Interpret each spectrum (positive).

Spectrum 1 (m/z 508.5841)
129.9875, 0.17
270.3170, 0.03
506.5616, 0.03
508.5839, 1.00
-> Reads as inorganic or metal-containing ion. Confidence 0.80. RT 11.8 min.

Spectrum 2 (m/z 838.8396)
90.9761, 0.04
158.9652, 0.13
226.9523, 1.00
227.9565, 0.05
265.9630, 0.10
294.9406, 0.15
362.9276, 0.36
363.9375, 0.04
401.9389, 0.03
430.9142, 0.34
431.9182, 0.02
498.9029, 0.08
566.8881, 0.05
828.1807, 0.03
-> Probably not a sample metabolite as such: salt cluster ion, C12H8O20F6Na11+. Confidence 0.89. RT 11.8 min.

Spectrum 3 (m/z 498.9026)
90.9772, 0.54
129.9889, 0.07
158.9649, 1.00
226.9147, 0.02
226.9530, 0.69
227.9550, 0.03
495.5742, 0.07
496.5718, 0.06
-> Probably not a sample metabolite as such: salt cluster ion, C7H3O10F6Na6+. Confidence 0.96. RT 11.8 min.

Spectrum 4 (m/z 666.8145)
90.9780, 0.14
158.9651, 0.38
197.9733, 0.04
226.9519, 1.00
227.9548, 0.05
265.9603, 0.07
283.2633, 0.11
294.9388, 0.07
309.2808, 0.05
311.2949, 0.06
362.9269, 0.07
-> Reads as inorganic or metal-containing ion. Confidence 0.80. RT 11.8 min.

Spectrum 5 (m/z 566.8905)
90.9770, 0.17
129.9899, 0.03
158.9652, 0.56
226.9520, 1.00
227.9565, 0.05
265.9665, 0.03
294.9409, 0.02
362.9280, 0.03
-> Reads as inorganic or metal-containing ion. Confidence 0.80. RT 11.9 min.

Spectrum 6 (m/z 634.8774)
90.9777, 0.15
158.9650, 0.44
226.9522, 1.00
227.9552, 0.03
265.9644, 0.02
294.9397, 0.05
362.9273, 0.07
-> Reads as inorganic or metal-containing ion. Confidence 0.80. RT 11.9 min.

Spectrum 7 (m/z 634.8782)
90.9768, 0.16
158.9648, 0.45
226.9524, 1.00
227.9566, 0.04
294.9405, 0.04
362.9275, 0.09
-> Reads as inorganic or metal-containing ion. Confidence 0.80. RT 11.9 min.

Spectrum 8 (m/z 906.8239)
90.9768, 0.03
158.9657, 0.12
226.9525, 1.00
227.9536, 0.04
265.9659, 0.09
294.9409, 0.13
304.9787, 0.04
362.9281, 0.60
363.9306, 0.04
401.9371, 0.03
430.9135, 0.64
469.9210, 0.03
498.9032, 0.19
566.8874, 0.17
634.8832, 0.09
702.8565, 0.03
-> Probably not a sample metabolite as such: salt cluster ion, C13H13O26Na14+. Confidence 0.90. RT 12.0 min.

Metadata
Sample origin: Mus musculus
MS platform: impact
Preparation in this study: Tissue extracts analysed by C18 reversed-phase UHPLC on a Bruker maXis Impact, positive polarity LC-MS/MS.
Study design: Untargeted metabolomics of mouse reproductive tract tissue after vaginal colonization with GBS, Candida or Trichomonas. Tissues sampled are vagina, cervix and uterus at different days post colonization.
Method: C18 RP-UHPLC positive maXis Impact
Material: uterus
MassIVE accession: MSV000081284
